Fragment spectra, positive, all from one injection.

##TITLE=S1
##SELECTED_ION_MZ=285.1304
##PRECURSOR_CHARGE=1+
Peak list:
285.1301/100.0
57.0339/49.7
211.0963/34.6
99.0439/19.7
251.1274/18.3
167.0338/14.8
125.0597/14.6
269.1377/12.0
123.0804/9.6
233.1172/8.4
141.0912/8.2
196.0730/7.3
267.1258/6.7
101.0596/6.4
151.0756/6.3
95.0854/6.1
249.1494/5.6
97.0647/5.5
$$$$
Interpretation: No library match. Candidate ion formulas, none certain: C14H21O6+ (89% of fragment height). Small ions: 95.0854 C7H11+, 57.0339 C3H5O+. RT = 145 s

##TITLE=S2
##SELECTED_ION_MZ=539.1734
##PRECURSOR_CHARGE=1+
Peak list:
539.1732/100.0 precursor
329.0836/30.2 C12H18NaO9+
181.0493/17.6 C9H9O4+
477.1719/15.2 C22H30NaO10+ (loss of CH2O3)
233.0784/10.4 C11H14NaO4+
267.0831/10.2 C11H16NaO6+
185.0419/9.2 C6H10NaO5+
151.0388/9.2 C8H7O3+
137.0615/5.5
395.1390/5.1
167.0721/5.0
330.0926/4.4
479.1628/4.3
121.0296/4.3 C7H5O2+
161.0613/4.0
478.1870/3.7
139.0405/3.3
175.0775/3.2
$$$$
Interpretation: Tentatively COc1cc(C=CCO)cc(OC)c1OC1OC(COC(=O)CC(C)(O)CC(=O)O)C(O)C(O)C1O or a related isomer (C23H32O13, [M+Na]+). RT = 155 s.
Possible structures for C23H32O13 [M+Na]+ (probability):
  COc1cc(C=CCO)cc(OC)c1OC1OC(COC(=O)CC(C)(O)CC(=O)O)C(O)C(O)C1O, p=0.32
  COC(=O)CCc1ccc(OC)cc1OC1OC(COC(=O)CC(C)(O)CC(=O)O)C(O)C(O)C1O, p=0.05
  not listed, p=0.63

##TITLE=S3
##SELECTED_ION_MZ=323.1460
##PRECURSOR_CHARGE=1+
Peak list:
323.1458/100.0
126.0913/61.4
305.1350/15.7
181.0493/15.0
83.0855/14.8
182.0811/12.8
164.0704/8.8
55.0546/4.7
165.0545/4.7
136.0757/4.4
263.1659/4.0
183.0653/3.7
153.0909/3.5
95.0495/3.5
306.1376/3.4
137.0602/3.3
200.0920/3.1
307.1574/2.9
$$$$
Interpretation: Best ion formula, uncertain: C15H24NaO6+. A better scan would help confirm this. RT = 141 s

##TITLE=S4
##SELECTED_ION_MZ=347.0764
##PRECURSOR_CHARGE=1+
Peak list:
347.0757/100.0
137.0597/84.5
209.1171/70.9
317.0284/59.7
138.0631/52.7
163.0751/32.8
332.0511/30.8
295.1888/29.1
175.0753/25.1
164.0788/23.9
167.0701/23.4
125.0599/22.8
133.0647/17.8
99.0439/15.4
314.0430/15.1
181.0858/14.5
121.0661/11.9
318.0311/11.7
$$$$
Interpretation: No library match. No formula scored well. RT = 149 s

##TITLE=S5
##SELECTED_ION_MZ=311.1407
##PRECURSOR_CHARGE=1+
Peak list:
188.0706/100.0 C11H10NO2+
107.0490/69.5 C7H7O+
151.0388/36.4 C8H7O3+
146.0600/20.4 C9H8NO+
294.1165/17.6
189.0743/15.5
124.0757/14.9 C7H10NO+
137.0597/14.4 C8H9O2+
125.0960/7.3 C8H13O+
174.9687/6.6
108.0537/5.4
166.0860/5.2 C9H12NO2+
209.1170/5.1
295.1201/4.6
293.1396/4.6
99.0439/4.5 C5H7O2+
163.0774/4.1
69.0337/4.0
$$$$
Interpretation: C18H19N2O3+; most likely C18H18N2O3 as [M+H]+. No structure assigned. RT = 150 s.
Possible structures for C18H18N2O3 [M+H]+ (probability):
  O=C(O)C(Cc1c[nH]c2ccccc12)NCc1ccc(O)cc1, p=0.14
  not listed, p=0.86

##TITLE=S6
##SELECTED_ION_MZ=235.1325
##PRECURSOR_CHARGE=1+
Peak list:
173.1172/100.0
155.1065/32.8 C9H15O2+ (loss of C5H4O)
213.9227/31.6
121.0648/26.2 C8H9O+
109.1012/23.4 C8H13+
217.1225/20.2 C14H17O2+ (loss of H2O)
235.1360/13.2
199.1120/12.0 C14H15O+ (loss of 2 H2O)
109.0647/11.4 C7H9O+
175.1116/11.4 C12H15O+ (loss of C2H4O2)
201.1118/9.7
81.0700/9.7 C6H9+
189.1273/8.9 C13H17O+ (loss of CH2O2)
175.0754/8.7 C11H11O2+ (loss of C3H8O)
201.9222/8.1
171.1167/8.0 C13H15+ (loss of CH2O2 + H2O)
183.9120/7.4
55.9348/7.4
$$$$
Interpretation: C14H19O3+; most likely C14H18O3 as [M+H]+. No structure assigned. RT = 140 s

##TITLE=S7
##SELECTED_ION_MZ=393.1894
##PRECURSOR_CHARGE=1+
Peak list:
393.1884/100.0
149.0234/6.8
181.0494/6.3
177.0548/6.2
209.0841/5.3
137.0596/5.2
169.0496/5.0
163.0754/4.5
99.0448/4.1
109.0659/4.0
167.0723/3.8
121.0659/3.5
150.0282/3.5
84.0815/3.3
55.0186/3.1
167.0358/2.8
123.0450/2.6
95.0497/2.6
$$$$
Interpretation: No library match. No formula scored well. Small ions: 123.0450 C7H7O2+, 121.0659 C8H9O+, 109.0659 C7H9O+, 84.0815 C5H10N+, 55.0186 C3H3O+. Often a marker: 84.0815 (lysine or pipecolate immonium); isomers are possible. RT = 153 s

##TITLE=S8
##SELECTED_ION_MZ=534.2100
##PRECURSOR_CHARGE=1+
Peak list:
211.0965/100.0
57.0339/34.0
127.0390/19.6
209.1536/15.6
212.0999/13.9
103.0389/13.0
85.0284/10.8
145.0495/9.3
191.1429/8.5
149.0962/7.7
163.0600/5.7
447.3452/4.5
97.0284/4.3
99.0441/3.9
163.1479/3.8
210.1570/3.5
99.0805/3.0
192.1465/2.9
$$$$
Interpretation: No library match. No formula scored well. Small ions: 103.0389 C4H7O3+, 85.0284 C4H5O2+, 57.0339 C3H5O+. RT = 155 s

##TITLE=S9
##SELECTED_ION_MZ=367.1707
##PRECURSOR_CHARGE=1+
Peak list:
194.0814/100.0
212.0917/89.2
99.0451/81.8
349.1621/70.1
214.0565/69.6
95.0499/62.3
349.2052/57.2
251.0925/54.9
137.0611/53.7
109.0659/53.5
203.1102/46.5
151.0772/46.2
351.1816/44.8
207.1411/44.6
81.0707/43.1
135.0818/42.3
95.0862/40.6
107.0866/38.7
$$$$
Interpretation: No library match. No formula scored well. Mass differences fit H2O to 349.1621. Small ions: 109.0659 C7H9O+, 107.0866 C8H11+, 99.0451 C5H7O2+, 95.0862 C7H11+, 95.0499 C6H7O+, 81.0707 C6H9+. RT = 151 s

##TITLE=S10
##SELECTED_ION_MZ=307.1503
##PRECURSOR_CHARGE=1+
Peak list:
307.1501/100.0 precursor
181.0494/29.0 C9H9O4+
127.0390/12.2 C6H7O3+
103.0388/9.5 C4H7O3+
85.0283/9.1 C4H5O2+
167.0682/7.8 C7H12NaO3+
99.0439/6.5 C5H7O2+
109.0284/3.7 C6H5O2+
289.1400/3.5 C15H22NaO4+ (loss of H2O)
249.1096/3.3 C12H18NaO4+ (loss of C3H6O)
97.0283/3.1 C5H5O2+
145.0513/3.0
69.0342/2.8 C4H5O+
109.0659/2.7 C7H9O+
123.0818/2.7 C8H11O+
81.0343/2.6 C5H5O+
95.0499/2.6 C6H7O+
149.0979/2.5
$$$$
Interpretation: C15H24NaO5+; most likely C15H24O5 as [M+Na]+. No structure assigned. RT = 142 s

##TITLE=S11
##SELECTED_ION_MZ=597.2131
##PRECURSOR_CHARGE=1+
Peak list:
181.0495/100.0 C9H9O4+
233.0804/68.8 C13H13O4+
167.0702/65.9 C9H11O3+
417.1535/40.5 C22H25O8+
263.0906/23.5 C14H15O5+
191.0701/17.7 C11H11O3+
187.0780/13.8
234.0837/12.3
418.1581/12.2
347.1484/11.5 C19H23O6+
127.0391/10.4 C6H7O3+
399.1451/10.3 C22H23O7+
107.0489/9.5 C7H7O+
182.0527/9.0
219.1013/8.7 C13H15O3+
387.1431/8.1 C21H23O7+
175.0776/7.9
221.0817/7.8 C12H13O4+
$$$$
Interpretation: Tentatively COc1cc(C(=O)C2COC(c3cc(OC)c(OC4OC(CO)C(O)C(O)C4O)c(OC)c3)C2CO)cc(OC)c1O or a related isomer (C28H36O14, [M+H]+). Class: Lignan glycosides. RT = 146 s

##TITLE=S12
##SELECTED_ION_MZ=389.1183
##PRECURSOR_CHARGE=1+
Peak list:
192.0392/100.0
149.0232/97.0 C8H5O3+
389.1189/68.1 precursor
167.0363/14.7
71.0858/14.2 C5H11+
137.0598/13.8 C8H9O2+
99.0440/12.7 C5H7O2+
57.0707/12.1 C4H9+
151.0408/11.6
193.0471/11.5 C8H10NaO4+
151.0775/11.4
181.0517/11.4
167.0725/10.5
127.0404/10.2
337.1700/10.0
123.0819/9.3
95.0499/9.0 C6H7O+
153.0565/9.0
$$$$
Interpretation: C18H22NaO8+; most likely C18H22O8 as [M+Na]+. No structure assigned. RT = 149 s

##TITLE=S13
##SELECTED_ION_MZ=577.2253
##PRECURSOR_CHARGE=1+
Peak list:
234.0859/100.0
235.0920/36.1
431.1683/27.9 C21H28NaO8+
365.0846/18.8
181.0493/18.6 C9H9O4+
219.0629/17.5 C10H12NaO4+
434.1095/14.7
205.0501/13.6 C11H9O4+
167.0724/12.8
267.1602/12.3 C15H23O4+
137.0612/11.4
261.0445/10.7 C6H13O11+
416.0992/10.4
317.0706/9.7 C9H17O12+
313.0184/9.5
189.0546/5.5 C11H9O3+
84.0815/4.6
208.9919/4.4
$$$$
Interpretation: C27H38NaO12+; most likely C27H38O12 as [M+Na]+. No structure assigned. RT = 150 s

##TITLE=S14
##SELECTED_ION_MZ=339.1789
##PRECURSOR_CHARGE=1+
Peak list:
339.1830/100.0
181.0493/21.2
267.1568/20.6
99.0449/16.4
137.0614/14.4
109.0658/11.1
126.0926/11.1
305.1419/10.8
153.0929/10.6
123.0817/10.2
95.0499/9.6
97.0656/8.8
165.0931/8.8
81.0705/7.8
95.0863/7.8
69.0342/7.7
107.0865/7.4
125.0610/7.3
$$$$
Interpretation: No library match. No formula scored well. Small ions: 126.0926 C7H12NO+, 125.0610 C7H9O2+, 123.0817 C8H11O+, 109.0658 C7H9O+, 107.0865 C8H11+, 99.0449 C5H7O2+, 95.0863 C7H11+, 81.0705 C6H9+. RT = 151 s

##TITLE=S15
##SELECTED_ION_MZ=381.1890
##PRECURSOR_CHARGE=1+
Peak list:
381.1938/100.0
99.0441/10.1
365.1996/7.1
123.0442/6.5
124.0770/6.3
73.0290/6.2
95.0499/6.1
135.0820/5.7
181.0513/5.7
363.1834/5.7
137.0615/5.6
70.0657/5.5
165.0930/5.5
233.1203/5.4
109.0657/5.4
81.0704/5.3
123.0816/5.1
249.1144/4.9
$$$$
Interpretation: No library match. No formula scored well. Small ions: 124.0770 C7H10NO+, 123.0816 C8H11O+, 109.0657 C7H9O+, 81.0704 C6H9+, 73.0290 C3H5O2+, 70.0657 C4H8N+. Often a marker: 70.0657 (proline immonium); isomers are possible. RT = 151 s

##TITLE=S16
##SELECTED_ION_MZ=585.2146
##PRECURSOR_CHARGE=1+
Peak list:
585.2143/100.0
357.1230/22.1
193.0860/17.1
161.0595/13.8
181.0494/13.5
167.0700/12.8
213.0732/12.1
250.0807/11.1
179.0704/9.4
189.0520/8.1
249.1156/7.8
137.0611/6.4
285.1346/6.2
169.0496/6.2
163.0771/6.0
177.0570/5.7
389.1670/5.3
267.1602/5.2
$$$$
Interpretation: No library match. No formula scored well. RT = 150 s

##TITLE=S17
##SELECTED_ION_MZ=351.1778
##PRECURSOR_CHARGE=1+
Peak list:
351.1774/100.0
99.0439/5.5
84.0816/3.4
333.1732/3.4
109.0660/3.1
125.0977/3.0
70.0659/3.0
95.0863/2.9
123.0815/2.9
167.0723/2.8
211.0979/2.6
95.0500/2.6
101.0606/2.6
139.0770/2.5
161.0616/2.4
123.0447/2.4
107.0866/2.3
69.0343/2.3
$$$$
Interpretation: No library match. No formula scored well. Small ions: 123.0815 C8H11O+, 109.0660 C7H9O+, 107.0866 C8H11+, 101.0606 C5H9O2+, 95.0863 C7H11+, 95.0500 C6H7O+, 84.0816 C5H10N+, 70.0659 C4H8N+, 69.0343 C4H5O+. Often a marker: 84.0816 (lysine or pipecolate immonium), 70.0659 (proline immonium); isomers are possible. RT = 154 s

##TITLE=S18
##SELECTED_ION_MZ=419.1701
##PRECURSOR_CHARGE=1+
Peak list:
330.1089/100.0
167.0701/65.6 C9H11O3+
315.0851/53.2 C17H15O6+
217.0856/36.6 C13H13O3+
205.0858/36.5 C12H13O3+
173.0596/28.1 C11H9O2+
331.1128/26.4
247.0961/16.8 C14H15O4+
383.1485/16.3 C22H23O6+ (loss of 2 H2O)
107.0490/12.3 C7H7O+
316.0891/12.0
187.0752/9.8 C12H11O2+
351.1223/9.4 C21H19O5+ (loss of CH8O3)
343.1171/8.9 C19H19O6+ (loss of C3H8O2)
401.1592/8.9 C22H25O7+ (loss of H2O)
159.0803/8.7 C11H11O+
145.0647/8.4 C10H9O+
219.1011/8.3 C13H15O3+
$$$$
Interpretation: Tentatively syringaresinol, COc1cc(C2OCC3C(c4cc(OC)c(O)c(OC)c4)OCC23)cc(OC)c1O (C22H26O8, [M+H]+). RT = 156 s.
Possible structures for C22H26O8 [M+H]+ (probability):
  syringaresinol, COc1cc(C2OCC3C(c4cc(OC)c(O)c(OC)c4)OCC23)cc(OC)c1O, p=0.67
  not listed, p=0.33

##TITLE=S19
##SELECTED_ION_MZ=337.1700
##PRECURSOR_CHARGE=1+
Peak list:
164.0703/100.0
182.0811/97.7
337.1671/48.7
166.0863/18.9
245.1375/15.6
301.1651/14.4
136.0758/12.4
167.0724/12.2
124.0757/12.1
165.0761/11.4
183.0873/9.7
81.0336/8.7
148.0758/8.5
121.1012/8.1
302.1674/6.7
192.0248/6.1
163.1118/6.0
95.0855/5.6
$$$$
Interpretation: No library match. Candidate ion formulas, none certain: C16H25N4O2S+ (93% of fragment height). Small ions: 121.1012 C9H13+, 95.0855 C7H11+. RT = 156 s

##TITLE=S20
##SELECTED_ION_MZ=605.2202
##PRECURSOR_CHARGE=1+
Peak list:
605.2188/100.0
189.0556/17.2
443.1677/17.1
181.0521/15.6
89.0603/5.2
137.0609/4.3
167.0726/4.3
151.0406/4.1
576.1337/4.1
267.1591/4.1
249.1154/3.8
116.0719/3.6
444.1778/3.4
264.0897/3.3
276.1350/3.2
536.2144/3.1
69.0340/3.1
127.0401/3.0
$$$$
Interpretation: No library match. No formula scored well. Mass differences fit C6H10O5 to 443.1677. Small ions: 116.0719 C5H10NO2+, 89.0603 C4H9O2+. Often a marker: 89.0603 (polyethylene glycol unit); isomers are possible. RT = 146 s

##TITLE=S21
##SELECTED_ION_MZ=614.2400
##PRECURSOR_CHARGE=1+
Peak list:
181.0495/100.0 C9H9O4+
167.0702/44.2 C9H11O3+
233.0804/22.4 C13H13O4+
417.1543/20.9 C22H25O8+
235.0960/9.6 C13H15O4+
263.0907/7.3 C14H15O5+
418.1586/6.6
151.0409/6.1
182.0529/6.0
251.0908/6.0 C13H15O5+
137.0597/5.8 C8H9O2+
253.1429/4.3 C14H21O4+
221.0806/4.3 C12H13O4+
199.0600/4.2 C9H11O5+
187.0754/4.1 C12H11O2+
168.0738/4.1
107.0490/4.0 C7H7O+
399.1432/3.9
$$$$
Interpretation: C28H40NO14+; most likely C28H36O14 as [M+NH4]+. No structure assigned. A better scan would help confirm this. RT = 144 s

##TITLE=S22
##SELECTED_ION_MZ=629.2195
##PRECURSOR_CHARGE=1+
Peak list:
205.0471/100.0 C9H10NaO4+
181.0494/22.0 C9H9O4+
629.2199/21.9 precursor
206.0536/10.8
219.0661/6.7 C12H11O4+
205.0207/3.5
341.1051/3.3
141.0562/3.3
249.1161/2.9
151.0410/2.8
137.0609/2.1
177.0555/1.5
167.0715/1.3
182.0555/1.2
191.0725/1.1
161.0618/1.0
$$$$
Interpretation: Best ion formula, uncertain: C30H38NaO13+. RT = 142 s

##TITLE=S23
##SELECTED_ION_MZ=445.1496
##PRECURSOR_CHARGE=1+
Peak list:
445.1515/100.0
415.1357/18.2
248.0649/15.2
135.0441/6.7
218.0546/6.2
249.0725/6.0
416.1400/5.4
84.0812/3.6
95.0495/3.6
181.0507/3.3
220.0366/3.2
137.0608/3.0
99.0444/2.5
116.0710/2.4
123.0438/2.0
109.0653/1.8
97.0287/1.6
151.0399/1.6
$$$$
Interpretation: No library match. No formula scored well. Small ions: 116.0710 C5H10NO2+, 84.0812 C5H10N+. Often a marker: 84.0812 (lysine or pipecolate immonium); isomers are possible. RT = 140 s

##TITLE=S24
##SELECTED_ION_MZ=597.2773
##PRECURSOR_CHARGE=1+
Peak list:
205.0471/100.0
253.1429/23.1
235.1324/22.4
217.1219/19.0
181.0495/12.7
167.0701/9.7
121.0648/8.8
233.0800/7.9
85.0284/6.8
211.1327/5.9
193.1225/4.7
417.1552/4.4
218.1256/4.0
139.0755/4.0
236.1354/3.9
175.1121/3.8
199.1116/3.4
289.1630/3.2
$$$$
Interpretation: Best ion formula, uncertain: C26H45O15+. Some main peaks are unassigned, so the spectrum may be mixed. RT = 142 s

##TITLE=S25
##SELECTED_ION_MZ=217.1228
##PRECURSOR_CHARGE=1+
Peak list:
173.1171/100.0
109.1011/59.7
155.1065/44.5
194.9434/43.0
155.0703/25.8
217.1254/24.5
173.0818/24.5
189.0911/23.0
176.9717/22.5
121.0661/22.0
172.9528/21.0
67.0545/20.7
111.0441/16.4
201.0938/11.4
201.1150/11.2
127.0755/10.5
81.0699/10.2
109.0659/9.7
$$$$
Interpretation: Best ion formula, uncertain: C14H17O2+. Some main peaks are unassigned, so the spectrum may be mixed. RT = 141 s

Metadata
Sample origin: Homo sapiens
Acquired on: Q Exactive
Preparation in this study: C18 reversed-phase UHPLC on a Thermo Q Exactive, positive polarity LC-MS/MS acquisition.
Material: feces
Method: C18 RP-UHPLC, positive mode, Q Exactive
Study: ONR HumanStudy
Keywords: Sleep
